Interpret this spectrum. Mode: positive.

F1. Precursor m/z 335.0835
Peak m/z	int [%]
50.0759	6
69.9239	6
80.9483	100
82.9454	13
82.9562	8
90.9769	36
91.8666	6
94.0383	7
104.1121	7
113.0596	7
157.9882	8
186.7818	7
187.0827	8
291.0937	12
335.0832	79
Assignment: Losses from the precursor: CO2 to 291.0937. Fragments with one fitting formula: 113.0596 C6H9O2+. No confident formula. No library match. It comes off at 4.5 min.

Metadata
Organism: Homo sapiens
Acquired on: Q Exactive
Material: blood plasma
Project: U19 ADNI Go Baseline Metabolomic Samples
Keywords: plasma
MassIVE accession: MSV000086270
